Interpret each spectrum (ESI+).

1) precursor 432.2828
133.0866[100] = C6H13O3+ (*CCOCCOCCO);89.0609[76] = C4H9O2+ (*CCOCCO);177.1118[27] = C8H17O4+ (*CCOCCOCCOCCO);415.2546[14] = C18H39O10+ (loss of NH3)
249.0645[12];134.0894[9];87.0449[8] = C4H7O2+;107.0724[4]
185.0858[4];416.2653[4];221.1421[4];231.0640[4]
131.0721[4];213.0418[4];305.0934[4];178.1169[3]
231.0393[3];327.1982[3];163.0740[3]
Identity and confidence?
Likely Nonaethylene glycol, OCCOCCOCCOCCOCCOCCOCCOCCOCCO (C18H38O10, [M+NH4]+). Class: Organooxygen compounds. Confidence 0.86. Retention 3.0 min.
Candidates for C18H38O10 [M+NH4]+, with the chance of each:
Nonaethylene glycol, OCCOCCOCCOCCOCCOCCOCCOCCOCCO 86%
none of these 14%

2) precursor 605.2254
605.2233[100] = C28H38NaO13+ (precursor);291.1221[25];365.1360[10] = C20H22NaO5+;337.1053[10] = C18H18NaO5+
249.1111[7];292.1243[4];293.1373[4];250.1183[3]
307.1524[2];181.0507[2] = C9H9O4+;251.1231[2] = C12H20NaO4+;289.1047[2]
295.1591[2];397.1340[2];265.1068[2];495.1507[2]
323.1473[2];339.1806[2];590.2050[2];320.0991[2]
289.1424[1];167.0691[1];265.1399[1] = C13H22NaO4+;363.1440[1]
321.1311[1];602.1987[1];261.1110[1];591.2027[1] = C27H36NaO13+ (loss of CH2)
Annotation?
Ion formula probably C28H38NaO13+. Confidence 0.51. Retention 3.2 min.
Candidates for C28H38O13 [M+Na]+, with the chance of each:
Lyoniresinol 9'-glucoside, COc1cc(C2c3c(cc(OC)c(O)c3OC)CC(CO)C2COC2OC(CO)C(O)C(O)C2O)cc(OC)c1O 21%
none of these 79%

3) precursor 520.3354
133.0866[100] = C6H13O3+ (*CCOCCOCCO);89.0611[60] = C4H9O2+ (*CCOCCO);177.1124[40] = C8H17O4+ (*CCOCCOCCOCCO);503.3077[26] = C22H47O12+ (loss of NH3)
517.2260[13];221.1412[12];504.3060[10] = C21H46NO12+ (loss of CH4);518.2340[10]
134.0888[8];131.0714[7] = C6H11O3+;181.0525[6];219.0988[6]
283.1769[6] = C12H27O7+ (*OCCOCCOCCOCCOCCOCCO);178.1179[5];415.2535[5] = C18H39O10+ (*OCCOCCOCCOCCOCCOCCOCCOCCOCCO);337.1105[5]
87.0435[5] = C4H7O2+;505.3073[4];281.1355[4];520.3325[4] = C22H50NO12+ (precursor)
365.1148[3];265.1082[3];175.1016[3];124.0408[3]
327.2022[3];90.0635[3];267.1526[3];295.1456[3]
What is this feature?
Likely undecaethylene glycol, OCCOCCOCCOCCOCCOCCOCCOCCOCCOCCOCCO (C22H46O12, [M+NH4]+). Class: Organooxygen compounds. Confidence 0.82. Retention 3.2 min.
Candidates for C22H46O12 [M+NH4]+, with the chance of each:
undecaethylene glycol, OCCOCCOCCOCCOCCOCCOCCOCCOCCOCCOCCO 82%
none of these 18%

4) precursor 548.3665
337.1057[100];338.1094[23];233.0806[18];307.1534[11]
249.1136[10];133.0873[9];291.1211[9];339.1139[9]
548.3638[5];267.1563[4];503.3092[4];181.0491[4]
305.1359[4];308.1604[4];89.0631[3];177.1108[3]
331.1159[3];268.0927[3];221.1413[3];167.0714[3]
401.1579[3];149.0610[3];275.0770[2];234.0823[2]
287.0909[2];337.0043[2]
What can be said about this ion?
The ion is C24H54NO12+. This scan alone may not settle the call. Much of the strong signal is not assigned to this ion. Retention 3.3 min.

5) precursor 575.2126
575.2119[100] = C27H36NaO12+ (precursor);249.1133[11] = C14H17O4+;337.1070[10] = C18H18NaO5+;365.1394[7]
572.3267[5];261.1106[4];495.1505[4];181.0534[3]
250.1158[3];265.1423[3];251.1183[2];496.1623[2]
167.0711[2] = C9H11O3+;307.1530[2];265.1054[1];338.1101[1]
303.0928[1] = C9H19O11+;440.1587[1];443.1730[1];149.0630[1]
363.1369[1];366.1480[1];323.1478[1];415.1446[1]
499.1403[1];277.1460[1] = C16H21O4+;331.1256[1] = C11H23O11+;133.0855[1] = C6H13O3+
Best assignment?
[M+Na]+ of C27H36O12; probably Lyoniside, COc1cc(C2c3c(cc(OC)c(O)c3OC)CC(CO)C2COC2OCC(O)C(O)C2O)cc(OC)c1O or a near isomer. Confidence 0.84. Retention 3.3 min.
Candidates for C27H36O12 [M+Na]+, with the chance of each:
Lyoniside, COc1cc(C2c3c(cc(OC)c(O)c3OC)CC(CO)C2COC2OCC(O)C(O)C2O)cc(OC)c1O 41%
none of these 59%

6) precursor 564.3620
133.0865[100] = C6H13O3+ (*CCOCCOCCO);177.1132[41] = C8H17O4+ (*CCOCCOCCOCCO);89.0613[41] = C4H9O2+ (*CCOCCO);267.1577[24] = C15H23O4+
249.1134[20] = C14H17O4+;547.3345[12] = C24H51O13+ (loss of NH3);319.1099[9];337.1110[9]
323.1509[9];321.1344[9];307.1538[8] = C17H23O5+;221.1406[7] = C10H21O5+ (*CCOCCOCCOCCOCCO)
322.1355[6];548.3355[5];365.1439[5];134.0932[5]
90.0629[4];178.1204[4];564.3608[4] = C24H54NO13+ (precursor);175.0997[4]
181.0523[3];265.1620[3];415.2575[3];291.0424[3]
503.3125[3];131.0713[3];301.0958[3];189.0950[2]
Annotation?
Likely dodecaethylene glycol, OCCOCCOCCOCCOCCOCCOCCOCCOCCOCCOCCOCCO (C24H50O13, [M+NH4]+). Class: Organooxygen compounds. Confidence 0.75. Retention 3.3 min.
Candidates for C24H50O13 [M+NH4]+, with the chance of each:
dodecaethylene glycol, OCCOCCOCCOCCOCCOCCOCCOCCOCCOCCOCCOCCO 75%
none of these 25%

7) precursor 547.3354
337.1080[100];133.0868[54] = C6H13O3+;267.1591[52] = C15H23O4+;89.0611[43] = C4H9O2+
307.1538[38];319.1055[28];338.1086[27];233.0803[18] = C13H13O4+
285.1330[15] = C14H21O6+;177.1133[13] = C8H17O4+;249.1131[10] = C14H17O4+;301.0982[10]
181.0486[10] = C9H9O4+;545.2701[9];545.2062[9];263.0829[9]
303.1238[6];305.1412[6];301.1325[6];265.1451[6] = C15H21O4+
283.1546[5] = C15H23O5+;175.0957[4] = C8H15O4+;245.0714[4];283.1174[4] = C14H19O6+
286.1345[4];227.1682[4];319.1521[4];339.1144[4]
Identity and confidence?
The ion is C24H51O13+. Class: Organooxygen compounds. Confidence 0.94. Retention 3.3 min.

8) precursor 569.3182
569.3176[100] = C24H50NaO13+ (precursor);249.1137[11] = C14H17O4+;267.1588[4];323.1476[2]
250.1170[2];337.1074[1] = C11H22NaO10+;268.1654[1];181.0524[1]
307.1480[1];149.0614[1] = C9H9O2+;219.1023[1] = C13H15O3+;291.0397[1]
What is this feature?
[M+Na]+ of C24H50O13; best candidate, uncertain: dodecaethylene glycol, OCCOCCOCCOCCOCCOCCOCCOCCOCCOCCOCCOCCO. Another ion of the same compound would help confirm this. Confidence 0.70. Retention 3.3 min.

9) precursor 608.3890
267.1577[100] = C15H23O4+;133.0871[42] = C6H13O3+;89.0599[17] = C4H9O2+;365.1398[16]
177.1128[14] = C8H17O4+;268.1615[13];591.3645[10] = C26H55O14+ (loss of NH3);367.1747[6]
608.3918[5] = C26H58NO14+ (precursor);291.1193[4];134.0893[4];365.1963[4]
363.1466[4];337.1047[4];367.2100[4];293.1366[4]
181.0508[3];592.3691[3];131.0718[3];366.1437[3]
265.1645[2];309.1938[2];325.1992[2];369.2200[2]
What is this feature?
[M+NH4]+ of C26H54O14; best candidate, uncertain: HO-PEG13-OH, OCCOCCOCCOCCOCCOCCOCCOCCOCCOCCOCCOCCOCCO. Confidence 0.68. Retention 3.4 min.
Candidates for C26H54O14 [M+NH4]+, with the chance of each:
HO-PEG13-OH, OCCOCCOCCOCCOCCOCCOCCOCCOCCOCCOCCOCCOCCO 68%
none of these 32%

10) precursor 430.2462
216.1244[100] = C10H18NO4+;159.0658[30] = C7H11O4+ (*CCOC(=O)CCC(=O)OC);123.1179[16] = C9H15+;217.1281[15]
115.0397[14] = C5H7O3+ (*C(=O)CCC(=O)OC);430.2429[9] = C21H36NO8+ (precursor);99.0451[7] = C5H7O2+;102.0923[7] = C5H12NO+
242.1382[6] = C12H20NO4+;124.1219[5];301.1330[3];176.0909[3]
301.0982[3];81.0711[2];84.0828[2];149.0640[2]
319.1067[2];243.1458[2];245.0749[2]
Which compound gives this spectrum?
Likely COC(=O)CCC(=O)OCCN1C(C)(C)CC(OC(=O)CCC(=O)OC)CC1(C)C (C21H35NO8, [M+H]+). Class: Carboxylic acids and derivatives. Confidence 0.78. Retention 3.4 min.
Candidates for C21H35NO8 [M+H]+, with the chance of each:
COC(=O)CCC(=O)OCCN1C(C)(C)CC(OC(=O)CCC(=O)OC)CC1(C)C 78%
none of these 22%

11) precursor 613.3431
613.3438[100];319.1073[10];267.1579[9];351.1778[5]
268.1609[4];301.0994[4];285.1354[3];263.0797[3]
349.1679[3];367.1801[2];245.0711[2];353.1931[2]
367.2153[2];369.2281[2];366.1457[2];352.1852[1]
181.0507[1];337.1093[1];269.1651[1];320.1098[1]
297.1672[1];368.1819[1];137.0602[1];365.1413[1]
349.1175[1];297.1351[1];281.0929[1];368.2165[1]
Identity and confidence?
Ion formula probably C26H54NaO14+. Another ion of the same compound would help confirm this. Retention 3.4 min.

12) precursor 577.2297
577.2299[100] = C27H38NaO12+ (precursor);267.1580[47];337.1082[13];365.1402[10]
307.1541[7];317.0703[4] = C9H17O12+;261.0432[3] = C6H13O11+;261.1108[2]
291.1198[2];265.1419[2];268.1613[2];319.1057[2] = C13H19O9+
309.1724[2] = C17H25O5+;575.2150[2];167.0694[2];337.1622[2]
338.1097[2];181.0520[2];366.1460[2];319.0689[1]
149.0567[1];299.0534[1];335.1468[1];479.1700[1]
263.1316[1];243.0320[1];446.1904[1];308.1561[1]
What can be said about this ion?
Likely formula C27H38O12 ([M+Na]+, ion C27H38NaO12+). Another ion of the same compound would help confirm this. Confidence 0.84. Retention 3.5 min.

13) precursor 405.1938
167.0710[100] = C9H11O3+;168.0755[14];193.0886[11] = C11H13O3+;161.0601[9] = C10H9O2+
123.0450[8] = C7H7O2+;181.0836[8];175.0726[8];405.1925[8] = C22H29O7+ (precursor)
163.0736[7];192.0807[7];137.0592[6] = C8H9O2+;179.0707[5] = C10H11O3+
187.0730[5];389.1896[5];173.0567[5];173.1014[5]
Best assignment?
The ion is C22H29O7+. This scan alone may not settle the call. Confidence 0.97. Retention 3.5 min.
Candidates, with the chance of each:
COc1cc(CCC(=O)CC(O)CCc2cc(OC)c(O)c(OC)c2)ccc1O as [M+H]+ 30%
COc1cc(CCC2CC(O)CC(c3cc(OC)c(O)c(OC)c3)O2)ccc1O as [M+H]+ 8%
5,5'-Dimethoxysecoisolariciresinol, COc1cc(CC(CO)C(CO)Cc2cc(OC)c(O)c(OC)c2)cc(OC)c1O as [M+H-H2O]+ 4%
none of these 58%

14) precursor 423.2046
167.0708[100] = C9H11O3+;423.2055[12] = C22H31O8+ (precursor);168.0747[12];193.0872[10] = C11H13O3+
163.0767[7] = C10H11O2+;161.0594[5] = C10H9O2+;181.0880[5] = C10H13O3+;187.0746[5] = C12H11O2+
131.0480[4];421.1853[4];421.2180[4];133.0649[4]
175.0757[3];237.1120[3];219.1067[3];201.0916[3]
173.0617[3];194.0931[3];421.2549[3];192.0791[2]
217.0883[2];405.1921[2];179.0695[2]
What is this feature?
[M+H]+ of C22H30O8; best candidate, uncertain: 5,5'-Dimethoxysecoisolariciresinol, COc1cc(CC(CO)C(CO)Cc2cc(OC)c(O)c(OC)c2)cc(OC)c1O. This scan alone may not settle the call. Confidence 0.53. Retention 3.5 min.
Candidates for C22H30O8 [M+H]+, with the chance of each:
5,5'-Dimethoxysecoisolariciresinol, COc1cc(CC(CO)C(CO)Cc2cc(OC)c(O)c(OC)c2)cc(OC)c1O 53%
COc1cc(CC(O)C(O)CC(O)CCc2cc(OC)c(O)c(OC)c2)ccc1O 3%
none of these 44%

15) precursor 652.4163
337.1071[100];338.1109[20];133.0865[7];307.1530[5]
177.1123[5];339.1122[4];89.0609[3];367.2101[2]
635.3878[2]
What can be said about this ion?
Ion formula probably C28H62NO15+. Retention 3.5 min.

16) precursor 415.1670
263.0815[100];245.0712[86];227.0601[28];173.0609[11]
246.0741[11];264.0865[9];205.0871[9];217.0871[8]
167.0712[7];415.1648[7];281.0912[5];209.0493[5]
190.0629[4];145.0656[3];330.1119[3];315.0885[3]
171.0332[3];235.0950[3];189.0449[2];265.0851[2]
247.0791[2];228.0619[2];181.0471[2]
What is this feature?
Likely metal adduct ion. Confidence 0.81. Retention 3.5 min.

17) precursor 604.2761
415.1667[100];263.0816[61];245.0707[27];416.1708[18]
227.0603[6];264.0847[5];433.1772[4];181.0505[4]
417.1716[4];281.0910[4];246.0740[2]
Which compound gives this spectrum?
Likely formula C30H39N5O7 ([M+Na]+, ion C30H39N5NaO7+). Another ion of the same compound would help confirm this. Confidence 0.76. Retention 3.6 min.

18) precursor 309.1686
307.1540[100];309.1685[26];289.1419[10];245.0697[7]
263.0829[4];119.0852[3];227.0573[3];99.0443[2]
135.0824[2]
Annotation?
Likely formula C15H26O5 ([M+Na]+, ion C15H26NaO5+). Retention 3.6 min.

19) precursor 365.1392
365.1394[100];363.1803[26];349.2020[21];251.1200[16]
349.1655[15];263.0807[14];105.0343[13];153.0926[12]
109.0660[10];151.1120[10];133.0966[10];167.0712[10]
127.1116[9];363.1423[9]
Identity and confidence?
Ion formula probably C20H22NaO5+. This scan alone may not settle the call. Retention 3.6 min.

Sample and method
Species: Homo sapiens
Instrument: maXis
Preparation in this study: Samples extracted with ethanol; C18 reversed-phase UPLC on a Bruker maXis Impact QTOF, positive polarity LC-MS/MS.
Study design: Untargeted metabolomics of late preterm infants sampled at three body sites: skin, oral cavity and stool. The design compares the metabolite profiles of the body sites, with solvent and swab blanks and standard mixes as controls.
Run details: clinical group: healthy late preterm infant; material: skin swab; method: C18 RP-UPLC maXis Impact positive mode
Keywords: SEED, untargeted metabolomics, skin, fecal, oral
